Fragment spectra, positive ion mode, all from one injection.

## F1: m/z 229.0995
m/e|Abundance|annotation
182.0988|142|
181.0964|999|C9H13N2O2+ (CH4S lost)
153.1010|60|C8H13N2O+ (C2H4OS lost)
125.0701|230|C6H9N2O+
Assignment: [M+H]+ of C10H16N2O2S; a weak lead is cyclo(methionylpropyl), CSCCC1NC(=O)C2CCCN2C1=O or something close to it. Confidence 0.60. It comes off at 125 s.
Candidates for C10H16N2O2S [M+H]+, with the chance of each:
  cyclo(methionylpropyl), CSCCC1NC(=O)C2CCCN2C1=O 60%
  none of these 40%

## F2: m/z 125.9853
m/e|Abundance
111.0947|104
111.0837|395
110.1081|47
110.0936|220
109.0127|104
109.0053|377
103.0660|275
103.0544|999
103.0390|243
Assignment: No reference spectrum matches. No formula scored well. It comes off at 245 s.

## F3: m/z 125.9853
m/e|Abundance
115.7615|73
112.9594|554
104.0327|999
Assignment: Reads as inorganic or metal-containing ion. This scan alone may not settle the call. Confidence 0.67. It comes off at 447 s.

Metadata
Species named by the depositors: Environmental
Instrument: Agilent 6545 LC/Q-TOF
Sample metadata: material: ex vivo human gut microbiome community; treatment: praziquantel
Dataset: Drug metabolism by the human gut microbiome
